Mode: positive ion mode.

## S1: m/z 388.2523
- 89.0567		21
- 95.0862		11 "C7H11+"
- 117.0883		9
- 119.0864		9
- 133.0857		50 "C6H13O3+ from *CCOCCOCCO"
- 138.8992		12
- 149.0967		15 "C10H13O+"
- 177.1109		15 "C8H17O4+ from *CCOCCOCCOCCO"
- 189.0837		10
- 207.1376		10 "C13H19O2+"
- 239.1547		11
- 255.1504		13
- 327.1995		10 "C14H31O8+ from *OCCOCCOCCOCCOCCOCCOCCO"
- 370.2207		9
- 371.2267		100 "C16H35O9+ (loss of NH3)"
- 372.2285		20
- 373.2489		17
- 388.2530		21 "precursor"
Call: [M+NH4]+ of C16H34O9, probably Octaethylene glycol, OCCOCCOCCOCCOCCOCCOCCOCCO. (p = 0.85). Elutes at 2.5 min.
Candidates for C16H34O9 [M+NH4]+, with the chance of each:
85% Octaethylene glycol, OCCOCCOCCOCCOCCOCCOCCOCCO
15% none of these

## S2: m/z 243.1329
- 84.0452		14 "C4H6NO+"
- 85.0324		9
- 86.0971		15 "C5H12N+"
- 123.0784		8
- 125.0601		7 "C7H9O2+"
- 132.0999		50
- 150.0884		10
- 167.1072		15 "C10H15O2+ (loss of CH4N2O2)"
- 170.1403		10
- 193.1401		8
- 197.1268		97 "C10H17N2O2+ (loss of CH2O2)"
- 198.1370		15
- 209.1213		8
- 221.0979		8
- 225.1237		21 "C11H17N2O3+ (loss of H2O)"
- 227.0072		8
- 231.8428		8
- 243.1335		100 "precursor"
Call: C11H19N2O4+; most likely C11H18N2O4 as [M+H]+. No structure assigned. Likely class: Carboxylic acids and derivatives. (p = 0.87). Elutes at 2.5 min.
Candidates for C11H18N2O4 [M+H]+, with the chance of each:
38% Pyroglutamylleucine, CC(C)CC(NC(=O)C1CCC(=O)N1)C(=O)O
14% PyroglutamylIsoleucine, CCC(C)C(NC(=O)C1CCC(=O)N1)C(=O)O
48% none of these

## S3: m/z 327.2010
- 89.0599		42 "C4H9O2+"
- 90.0624		2
- 133.0855		43 "C6H13O3+"
- 134.0908		6
- 151.1011		2
- 177.1110		25 "C8H17O4+"
- 178.1164		5
- 179.1136		3
- 195.1181		3
- 221.1330		10
- 222.1437		2
- 223.1599		2
- 239.1455		6
- 272.0737		2
- 281.7359		2
- 283.1742		8 "C12H27O7+ (loss of C2H4O)"
- 309.1489		3
- 327.2002		100 "precursor"
Call: Tentatively heptaethylene glycol, OCCOCCOCCOCCOCCOCCOCCO (C14H30O8, [M+H]+). A better scan would help confirm this. (p = 0.58). Elutes at 2.4 min.
Candidates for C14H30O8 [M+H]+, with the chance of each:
58% heptaethylene glycol, OCCOCCOCCOCCOCCOCCOCCO
42% none of these

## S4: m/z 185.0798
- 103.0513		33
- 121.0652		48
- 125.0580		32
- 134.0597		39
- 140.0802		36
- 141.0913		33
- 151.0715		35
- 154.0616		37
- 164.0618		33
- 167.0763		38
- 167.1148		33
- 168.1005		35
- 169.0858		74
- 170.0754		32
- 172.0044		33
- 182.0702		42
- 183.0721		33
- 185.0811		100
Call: C9H13O4+; most likely C9H12O4 as [M+H]+. No structure assigned. Much of the strong signal is not assigned to this ion. Elutes at 2.4 min.

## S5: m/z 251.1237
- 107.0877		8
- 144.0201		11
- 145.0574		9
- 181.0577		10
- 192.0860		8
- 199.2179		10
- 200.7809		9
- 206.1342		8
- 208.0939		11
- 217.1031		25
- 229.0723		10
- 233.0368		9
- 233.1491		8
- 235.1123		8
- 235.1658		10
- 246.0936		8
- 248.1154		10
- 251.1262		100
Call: Best ion formula, uncertain: C12H20NaO4+. This ion alone may not settle the call. Elutes at 2.3 min.

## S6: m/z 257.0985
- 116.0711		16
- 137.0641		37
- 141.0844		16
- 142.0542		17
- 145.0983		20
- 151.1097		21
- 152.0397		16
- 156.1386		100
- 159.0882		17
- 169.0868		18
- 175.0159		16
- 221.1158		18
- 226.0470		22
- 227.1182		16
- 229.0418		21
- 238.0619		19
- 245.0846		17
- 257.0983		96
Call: Unassigned. Elutes at 2.3 min.

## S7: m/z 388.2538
- 89.0591		11 "C4H9O2+ from *CCOCCO"
- 95.0833		8
- 133.0859		17 "C6H13O3+ from *CCOCCOCCO"
- 151.0729		9
- 177.1091		24
- 190.1295		11
- 202.1127		8
- 207.1362		21 "C13H19O2+"
- 208.1382		9
- 227.0992		8
- 239.1390		8
- 264.1222		8
- 282.0730		8
- 283.1711		14
- 368.1622		8
- 371.2281		100 "C16H35O9+ (loss of NH3)"
- 372.2281		19
- 388.2545		35 "precursor"
Call: [M+NH4]+ of C16H34O9, probably Octaethylene glycol, OCCOCCOCCOCCOCCOCCOCCOCCO. A better scan would help confirm this. (p = 0.71). Elutes at 2.4 min.
Candidates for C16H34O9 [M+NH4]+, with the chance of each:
71% Octaethylene glycol, OCCOCCOCCOCCOCCOCCOCCOCCO
29% none of these

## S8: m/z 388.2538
- 89.0618		28
- 133.0850		30 "C6H13O3+"
- 134.0861		7
- 144.0966		6
- 165.0885		7
- 165.1248		7
- 170.0470		6
- 177.1091		15
- 207.1372		24 "C13H19O2+"
- 208.1364		8
- 225.1471		10 "C13H21O3+"
- 240.0904		7
- 244.0865		6
- 254.1958		6
- 327.1944		6
- 371.2268		100 "C16H35O9+ (loss of NH3)"
- 372.2265		24
- 388.2558		68 "precursor"
Call: Best ion formula, uncertain: C16H38NO9+. This ion alone may not settle the call. (p = 0.85). Elutes at 2.5 min.

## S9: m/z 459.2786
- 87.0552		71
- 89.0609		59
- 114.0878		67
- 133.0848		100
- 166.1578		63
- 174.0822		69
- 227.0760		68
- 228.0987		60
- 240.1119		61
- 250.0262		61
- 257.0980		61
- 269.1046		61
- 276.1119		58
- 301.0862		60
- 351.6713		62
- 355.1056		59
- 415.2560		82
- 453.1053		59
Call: Best ion formula, uncertain: C20H43O11+. A better scan would help confirm this. Much of the strong signal is not assigned to this ion. Elutes at 2.4 min.

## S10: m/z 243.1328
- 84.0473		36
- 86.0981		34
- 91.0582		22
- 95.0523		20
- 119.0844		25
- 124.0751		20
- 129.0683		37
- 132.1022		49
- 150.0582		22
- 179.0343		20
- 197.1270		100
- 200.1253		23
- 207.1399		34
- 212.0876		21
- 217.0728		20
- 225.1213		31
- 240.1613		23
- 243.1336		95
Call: C11H19N2O4+; most likely C11H18N2O4 as [M+H]+. No structure assigned. Much of the strong signal is not assigned to this ion. Elutes at 2.3 min.

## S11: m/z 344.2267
- 89.0585		19 "C4H9O2+ from *CCOCCO"
- 133.0855		30 "C6H13O3+ from *CCOCCOCCO"
- 134.0891		7
- 151.1095		7
- 153.0506		7
- 163.0720		6
- 177.1092		25
- 181.0898		6
- 185.0801		14 "C9H13O4+"
- 193.0515		6
- 195.1203		7
- 221.1337		8
- 283.1825		13
- 326.2073		8
- 327.2015		100 "C14H31O8+ (loss of NH3)"
- 328.2029		19
- 329.2075		7
- 344.2305		20 "precursor"
Call: [M+NH4]+ of C14H30O8, probably heptaethylene glycol, OCCOCCOCCOCCOCCOCCOCCO. A better scan would help confirm this. (p = 0.80). Elutes at 2.3 min.
Candidates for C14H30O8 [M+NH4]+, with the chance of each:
80% heptaethylene glycol, OCCOCCOCCOCCOCCOCCOCCO
20% none of these

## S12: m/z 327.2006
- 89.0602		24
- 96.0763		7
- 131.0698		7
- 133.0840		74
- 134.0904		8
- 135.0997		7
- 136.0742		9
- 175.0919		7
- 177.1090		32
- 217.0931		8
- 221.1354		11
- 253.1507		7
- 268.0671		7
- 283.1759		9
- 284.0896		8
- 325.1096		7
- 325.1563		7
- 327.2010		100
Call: Best ion formula, uncertain: C14H31O8+. A better scan would help confirm this. Elutes at 2.4 min.

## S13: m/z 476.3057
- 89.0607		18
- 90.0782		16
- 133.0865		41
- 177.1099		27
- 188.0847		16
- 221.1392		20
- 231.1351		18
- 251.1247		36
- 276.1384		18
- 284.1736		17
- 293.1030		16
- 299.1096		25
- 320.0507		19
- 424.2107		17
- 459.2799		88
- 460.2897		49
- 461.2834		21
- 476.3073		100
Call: Best ion formula, uncertain: C20H46NO11+. A better scan would help confirm this. Elutes at 2.5 min.

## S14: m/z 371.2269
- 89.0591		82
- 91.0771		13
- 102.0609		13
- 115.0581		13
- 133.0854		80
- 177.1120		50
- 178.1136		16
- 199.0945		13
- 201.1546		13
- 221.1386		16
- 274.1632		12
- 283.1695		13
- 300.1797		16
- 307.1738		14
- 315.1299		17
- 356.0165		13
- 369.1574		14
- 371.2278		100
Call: Best ion formula, uncertain: C16H35O9+. Elutes at 2.5 min.

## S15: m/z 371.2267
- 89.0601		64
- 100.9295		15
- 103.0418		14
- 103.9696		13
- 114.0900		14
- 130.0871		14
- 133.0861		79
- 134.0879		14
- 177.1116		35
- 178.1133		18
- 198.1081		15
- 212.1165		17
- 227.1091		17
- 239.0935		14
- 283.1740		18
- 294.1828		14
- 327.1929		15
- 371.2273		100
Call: Best ion formula, uncertain: C16H35O9+. Much of the strong signal is not assigned to this ion. Elutes at 2.5 min.

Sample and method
Organism or sample type: Homo sapiens
Instrument: maXis
Sample: extract: ethanol-water (1:1); material: skin swab, pinky finger; method: C18 reverse phase, ESI positive, maXis Impact HD; clinical group: healthy
Study: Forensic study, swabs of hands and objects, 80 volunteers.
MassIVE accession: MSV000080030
